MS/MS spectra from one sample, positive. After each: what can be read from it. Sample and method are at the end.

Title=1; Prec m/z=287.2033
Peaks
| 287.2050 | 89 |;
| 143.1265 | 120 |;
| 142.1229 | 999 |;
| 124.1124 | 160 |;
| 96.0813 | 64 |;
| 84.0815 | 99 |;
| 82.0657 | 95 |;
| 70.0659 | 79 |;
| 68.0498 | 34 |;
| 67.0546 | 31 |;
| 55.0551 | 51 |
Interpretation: Fragments with one fitting formula: 84.0815 C5H10N+, 82.0657 C5H8N+. No confident formula. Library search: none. RT = 516 s

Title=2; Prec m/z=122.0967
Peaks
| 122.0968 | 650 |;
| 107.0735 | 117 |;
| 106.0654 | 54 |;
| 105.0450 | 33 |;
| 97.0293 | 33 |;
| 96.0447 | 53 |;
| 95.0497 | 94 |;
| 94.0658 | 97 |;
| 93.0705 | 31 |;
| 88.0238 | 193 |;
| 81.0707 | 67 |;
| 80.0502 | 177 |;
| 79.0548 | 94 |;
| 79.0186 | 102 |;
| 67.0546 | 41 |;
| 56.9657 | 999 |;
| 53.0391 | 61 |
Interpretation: Ion formula C8H12N+; adduct and structure open. This scan alone may not settle the call. Some main peaks are unassigned, so the spectrum may be mixed. RT = 508 s

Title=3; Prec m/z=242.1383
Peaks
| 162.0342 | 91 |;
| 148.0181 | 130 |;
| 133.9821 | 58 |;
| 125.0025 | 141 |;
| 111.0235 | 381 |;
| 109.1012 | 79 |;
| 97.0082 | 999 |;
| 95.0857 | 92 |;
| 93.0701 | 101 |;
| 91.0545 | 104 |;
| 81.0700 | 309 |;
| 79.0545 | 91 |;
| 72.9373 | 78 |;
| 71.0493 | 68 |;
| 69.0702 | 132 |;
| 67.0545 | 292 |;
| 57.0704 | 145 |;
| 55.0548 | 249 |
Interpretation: Fragments with one fitting formula: 109.1012 C8H13+, 95.0857 C7H11+, 93.0701 C7H9+, 91.0545 C7H7+, 81.0700 C6H9+, 79.0545 C6H7+, 71.0493 C4H7O+, 69.0702 C5H9+, 67.0545 C5H7+, 57.0704 C4H9+, 55.0548 C4H7+. No confident formula. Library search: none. RT = 512 s

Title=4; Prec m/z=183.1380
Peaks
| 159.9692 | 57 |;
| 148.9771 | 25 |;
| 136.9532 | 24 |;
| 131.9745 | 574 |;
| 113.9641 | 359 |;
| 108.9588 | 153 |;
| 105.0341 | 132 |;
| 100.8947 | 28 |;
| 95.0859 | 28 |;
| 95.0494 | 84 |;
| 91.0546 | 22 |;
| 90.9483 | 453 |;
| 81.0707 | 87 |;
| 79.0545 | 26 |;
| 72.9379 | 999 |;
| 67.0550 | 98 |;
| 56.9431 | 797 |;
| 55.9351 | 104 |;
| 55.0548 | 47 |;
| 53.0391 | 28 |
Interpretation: Ion formula probably C11H19O2+. The call may need more than this one scan. Some main peaks are unassigned, so the spectrum may be mixed. RT = 512 s

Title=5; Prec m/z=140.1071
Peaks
| 140.1064 | 127 | C8H14NO+ (precursor);
| 122.0963 | 304 | C8H12N+ (H2O lost);
| 118.0353 | 141 |;
| 116.9664 | 999 |;
| 99.8615 | 78 |;
| 98.9843 | 438 |;
| 95.0861 | 584 | C7H11+ (CH3NO lost);
| 95.0494 | 130 | C6H7O+ (C2H7N lost);
| 93.0701 | 116 | C7H9+ (CH5NO lost);
| 91.0544 | 84 | C7H7+ (CH7NO lost);
| 83.0494 | 151 | C5H7O+ (C3H7N lost);
| 81.0700 | 329 | C6H9+ (C2H5NO lost);
| 80.9452 | 302 |;
| 79.0547 | 165 | C6H7+ (C2H7NO lost);
| 76.8937 | 64 |;
| 71.0495 | 135 | C4H7O+ (C4H7N lost);
| 69.0701 | 108 | C5H9+ (C3H5NO lost);
| 67.0549 | 511 | C5H7+ (C3H7NO lost);
| 56.9656 | 677 |;
| 55.0571 | 86 |;
| 55.0546 | 372 | C4H7+ (C4H7NO lost);
| 53.0389 | 65 | C4H5+ (C4H9NO lost)
Interpretation: Ion formula C8H14NO+; adduct and structure open. May be an in-source fragment. RT = 514 s

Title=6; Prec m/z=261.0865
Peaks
| 188.0707 | 511 | C11H10NO2+ (C2H3NO2 lost);
| 171.0639 | 59 |;
| 170.0601 | 999 | C11H8NO+ (C2H5NO3 lost);
| 161.1499 | 46 |;
| 145.0762 | 94 | C9H9N2+;
| 142.0653 | 535 | C10H8N+;
| 140.9205 | 40 |;
| 140.0495 | 71 | C10H6N+;
| 118.0659 | 79 | C8H8N+;
| 116.0499 | 86 | C8H6N+;
| 115.0545 | 796 | C9H7+;
| 93.0579 | 45 |;
| 91.0543 | 63 | C7H7+;
| 74.0241 | 75 | C2H4NO2+;
| 67.0549 | 56 | C5H7+;
| 57.0704 | 50 |;
| 56.9653 | 220 |;
| 55.0547 | 34 |;
| 54.9124 | 33 |
Interpretation: C13H13N2O4+; most likely C13H12N2O4 as [M+H]+. No structure assigned. RT = 511 s.
Possible structures for C13H12N2O4 [M+H]+ (probability): 0.51 O=C(O)C1Cc2c([nH]c3ccccc23)C(C(=O)O)N1 | 0.49 other

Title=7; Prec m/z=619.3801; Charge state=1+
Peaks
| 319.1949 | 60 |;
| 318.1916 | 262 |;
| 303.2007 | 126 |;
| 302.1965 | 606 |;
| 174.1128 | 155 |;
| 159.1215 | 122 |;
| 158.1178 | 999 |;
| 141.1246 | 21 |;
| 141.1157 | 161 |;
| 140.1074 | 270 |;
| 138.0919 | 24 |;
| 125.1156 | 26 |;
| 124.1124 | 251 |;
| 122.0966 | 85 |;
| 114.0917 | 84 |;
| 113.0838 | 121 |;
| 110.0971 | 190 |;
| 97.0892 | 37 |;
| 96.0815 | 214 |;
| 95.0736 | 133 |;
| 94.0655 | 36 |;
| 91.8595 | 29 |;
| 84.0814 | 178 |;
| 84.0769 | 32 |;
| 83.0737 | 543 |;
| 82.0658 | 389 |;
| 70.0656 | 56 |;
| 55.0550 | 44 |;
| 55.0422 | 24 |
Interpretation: Fragments with one fitting formula: 174.1128 C8H16NO3+, 158.1178 C8H16NO2+, 140.1074 C8H14NO+, 124.1124 C8H14N+, 122.0966 C8H12N+, 114.0917 C6H12NO+, 110.0971 C7H12N+, 96.0815 C6H10N+, 84.0814 C5H10N+, 82.0658 C5H8N+, 70.0656 C4H8N+. Commonly read as 84.0814 (lysine or pipecolate immonium), though other structures fit. No confident formula. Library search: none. RT = 519 s

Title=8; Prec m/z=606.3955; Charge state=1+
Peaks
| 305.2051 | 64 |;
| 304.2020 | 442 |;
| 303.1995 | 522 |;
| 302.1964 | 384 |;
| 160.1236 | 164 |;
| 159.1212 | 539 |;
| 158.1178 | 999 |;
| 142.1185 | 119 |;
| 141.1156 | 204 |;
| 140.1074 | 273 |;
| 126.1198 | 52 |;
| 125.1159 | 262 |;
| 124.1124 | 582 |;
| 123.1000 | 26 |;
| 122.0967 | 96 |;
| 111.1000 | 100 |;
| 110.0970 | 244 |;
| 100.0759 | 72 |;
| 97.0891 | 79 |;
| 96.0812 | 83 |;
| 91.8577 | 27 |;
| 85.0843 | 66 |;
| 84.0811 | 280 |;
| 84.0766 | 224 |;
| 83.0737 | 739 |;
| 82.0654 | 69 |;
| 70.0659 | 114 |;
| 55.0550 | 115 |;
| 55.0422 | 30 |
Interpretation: Fragments with one fitting formula: 158.1178 C8H16NO2+, 140.1074 C8H14NO+, 124.1124 C8H14N+, 122.0967 C8H12N+, 110.0970 C7H12N+, 100.0759 C5H10NO+, 96.0812 C6H10N+, 84.0811 C5H10N+, 82.0654 C5H8N+. Commonly read as 84.0811 (lysine or pipecolate immonium), though other structures fit. No confident formula. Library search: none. RT = 509 s

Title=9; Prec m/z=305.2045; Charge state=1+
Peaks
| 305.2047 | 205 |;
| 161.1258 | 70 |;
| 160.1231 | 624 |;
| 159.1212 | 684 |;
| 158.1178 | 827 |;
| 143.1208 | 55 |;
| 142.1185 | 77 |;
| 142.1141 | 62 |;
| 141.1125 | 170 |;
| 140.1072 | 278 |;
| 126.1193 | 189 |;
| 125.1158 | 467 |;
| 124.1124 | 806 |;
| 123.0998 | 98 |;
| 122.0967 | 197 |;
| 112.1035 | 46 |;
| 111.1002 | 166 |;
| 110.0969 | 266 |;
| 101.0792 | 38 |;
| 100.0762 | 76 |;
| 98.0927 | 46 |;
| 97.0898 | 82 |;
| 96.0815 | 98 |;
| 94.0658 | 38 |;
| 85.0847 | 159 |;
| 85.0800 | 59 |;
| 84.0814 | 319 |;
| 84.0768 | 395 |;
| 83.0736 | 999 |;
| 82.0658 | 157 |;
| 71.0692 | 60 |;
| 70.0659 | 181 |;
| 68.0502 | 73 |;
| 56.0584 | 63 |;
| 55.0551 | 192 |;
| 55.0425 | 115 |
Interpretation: Fragments with one fitting formula: 124.1124 C8H14N+, 122.0967 C8H12N+, 110.0969 C7H12N+, 100.0762 C5H10NO+, 84.0814 C5H10N+, 82.0658 C5H8N+. Commonly read as 84.0814 (lysine or pipecolate immonium), though other structures fit. No confident formula. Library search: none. RT = 509 s

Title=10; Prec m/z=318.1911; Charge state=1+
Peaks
| 318.1913 | 434 | C15H28NO6+ (precursor);
| 240.1601 | 28 |;
| 175.1162 | 69 |;
| 174.1127 | 511 | C8H16NO3+;
| 157.1100 | 43 |;
| 156.1022 | 66 | C8H14NO2+;
| 140.1072 | 131 | C8H14NO+;
| 139.0999 | 22 |;
| 138.0915 | 84 | C8H12NO+;
| 126.0917 | 26 |;
| 122.0967 | 39 |;
| 120.0811 | 40 |;
| 114.0923 | 158 | C6H12NO+;
| 113.0840 | 391 |;
| 108.0812 | 23 |;
| 102.0555 | 41 | C4H8NO2+;
| 100.0762 | 43 | C5H10NO+;
| 98.0972 | 44 | C6H12N+;
| 97.0893 | 39 |;
| 97.0846 | 39 |;
| 96.0815 | 443 | C6H10N+;
| 95.0736 | 357 |;
| 94.0657 | 163 | C6H8N+;
| 83.0736 | 26 |;
| 83.0691 | 81 |;
| 82.0658 | 999 | C5H8N+;
| 81.0579 | 20 |;
| 80.0501 | 65 | C5H6N+;
| 68.0502 | 25 |;
| 67.0550 | 43 | C5H7+;
| 67.0424 | 49 |;
| 55.0551 | 50 | C4H7+
Interpretation: Tentatively CC(C)C(O)(C(=O)OCC1CC[N+]2([O-])CCC(O)C12)C(C)O or a related isomer (C15H27NO6, [M+H]+). Class: Pyrrolizidines. RT = 520 s.
Possible structures for C15H27NO6 [M+H]+ (probability): 0.35 CC(C)C(O)(C(=O)OCC1CC[N+]2([O-])CCC(O)C12)C(C)O | 0.15 CC(C)C(O)(C(=O)OC1CC[N+]2([O-])CCC(CO)C12)C(C)O | 0.50 other

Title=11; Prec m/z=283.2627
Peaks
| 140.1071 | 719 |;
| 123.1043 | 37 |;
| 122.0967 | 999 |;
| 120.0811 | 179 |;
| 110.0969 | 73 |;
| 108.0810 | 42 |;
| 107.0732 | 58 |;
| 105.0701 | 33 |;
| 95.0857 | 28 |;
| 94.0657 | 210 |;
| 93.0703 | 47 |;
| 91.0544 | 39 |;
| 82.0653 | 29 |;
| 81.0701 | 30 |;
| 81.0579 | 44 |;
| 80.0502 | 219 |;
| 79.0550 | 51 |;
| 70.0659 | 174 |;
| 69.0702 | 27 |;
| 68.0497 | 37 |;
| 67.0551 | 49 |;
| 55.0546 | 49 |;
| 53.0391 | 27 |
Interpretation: Fragments with one fitting formula: 80.0502 C5H6N+. No confident formula. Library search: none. RT = 513 s

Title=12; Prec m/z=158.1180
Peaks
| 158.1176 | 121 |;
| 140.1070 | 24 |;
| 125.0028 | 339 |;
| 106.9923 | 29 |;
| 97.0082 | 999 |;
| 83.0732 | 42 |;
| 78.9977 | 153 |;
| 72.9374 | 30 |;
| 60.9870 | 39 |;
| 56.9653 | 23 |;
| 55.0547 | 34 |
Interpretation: Ion formula probably C8H16NO2+. Some main peaks are unassigned, so the spectrum may be mixed. RT = 509 s

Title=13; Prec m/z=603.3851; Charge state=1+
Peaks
| 303.1997 | 158 |;
| 302.1964 | 525 | C15H28NO5+;
| 159.1212 | 135 |;
| 158.1178 | 999 | C8H16NO2+;
| 142.1182 | 23 |;
| 141.1153 | 158 |;
| 140.1071 | 231 | C8H14NO+;
| 125.1157 | 54 |;
| 124.1124 | 372 | C8H14N+;
| 122.0968 | 88 | C8H12N+;
| 111.1001 | 22 |;
| 110.0969 | 196 | C7H12N+;
| 97.0893 | 59 |;
| 96.0814 | 43 | C6H10N+;
| 84.0814 | 224 | C5H10N+;
| 84.0768 | 40 |;
| 83.0736 | 541 |;
| 82.0658 | 67 | C5H8N+;
| 70.0659 | 57 | C4H8N+;
| 68.0502 | 27 |;
| 55.0551 | 59 | C4H7+;
| 55.0425 | 49 |
Interpretation: [2M+H]+ of C15H27NO5; best candidate, uncertain: Trachelanthine, CC(C)C(O)(C(=O)OCC1CC[N+]2([O-])CCCC12)C(C)O. Another ion of the same compound would help confirm this. RT = 507 s

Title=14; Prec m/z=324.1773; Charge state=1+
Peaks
| 324.1758 | 73 | C15H27NNaO5+ (precursor);
| 280.1537 | 74 | C13H23NNaO4+ (C2H4O lost);
| 215.9654 | 53 |;
| 184.0944 | 50 | C7H15NNaO3+;
| 180.0997 | 83 | C8H15NNaO2+;
| 162.0900 | 79 | C8H13NNaO+;
| 140.1072 | 973 | C8H14NO+;
| 123.9346 | 50 |;
| 122.0967 | 999 | C8H12N+;
| 110.0966 | 278 | C7H12N+;
| 110.0601 | 59 | C6H8NO+;
| 109.0887 | 206 |;
| 108.0815 | 516 | C7H10N+;
| 96.0201 | 56 |;
| 95.0859 | 85 | C7H11+;
| 94.0657 | 73 | C6H8N+;
| 82.0654 | 54 | C5H8N+;
| 81.0701 | 232 | C6H9+;
| 80.0500 | 59 | C5H6N+;
| 69.0704 | 94 | C5H9+;
| 67.0547 | 113 | C5H7+;
| 57.0704 | 50 | C4H9+;
| 55.0548 | 116 | C4H7+
Interpretation: [M+Na]+ of C15H27NO5; best candidate, uncertain: Trachelanthine, CC(C)C(O)(C(=O)OCC1CC[N+]2([O-])CCCC12)C(C)O. Another ion of the same compound would help confirm this. RT = 509 s

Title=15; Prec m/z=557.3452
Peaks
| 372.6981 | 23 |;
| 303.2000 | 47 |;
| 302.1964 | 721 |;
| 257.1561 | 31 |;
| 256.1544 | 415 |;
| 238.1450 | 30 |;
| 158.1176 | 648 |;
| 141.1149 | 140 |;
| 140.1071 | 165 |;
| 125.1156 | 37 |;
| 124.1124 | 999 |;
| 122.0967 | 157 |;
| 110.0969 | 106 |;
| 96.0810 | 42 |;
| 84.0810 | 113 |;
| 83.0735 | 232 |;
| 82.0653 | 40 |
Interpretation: Fragments with one fitting formula: 158.1176 C8H16NO2+, 140.1071 C8H14NO+, 124.1124 C8H14N+, 122.0967 C8H12N+, 110.0969 C7H12N+, 84.0810 C5H10N+. No confident formula. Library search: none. RT = 511 s

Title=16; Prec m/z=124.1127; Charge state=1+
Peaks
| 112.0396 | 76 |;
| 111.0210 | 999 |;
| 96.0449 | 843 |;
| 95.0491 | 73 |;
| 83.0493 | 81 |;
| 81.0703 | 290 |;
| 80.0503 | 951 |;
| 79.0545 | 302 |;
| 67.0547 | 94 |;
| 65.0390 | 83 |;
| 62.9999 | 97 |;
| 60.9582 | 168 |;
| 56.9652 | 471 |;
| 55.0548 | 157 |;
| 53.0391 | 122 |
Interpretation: Losses from the precursor: C2H7N to 79.0545. Fragments with one fitting formula: 81.0703 C6H9+, 79.0545 C6H7+, 67.0547 C5H7+, 65.0390 C5H5+, 55.0548 C4H7+, 53.0391 C4H5+. No confident formula. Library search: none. RT = 509 s

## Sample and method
Instrument: Thermo-Fisher Q-Orbitrap MS/MS
Preparation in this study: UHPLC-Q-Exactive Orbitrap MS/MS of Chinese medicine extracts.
Dataset: B metadata-massive datasets upload-2021-11-1
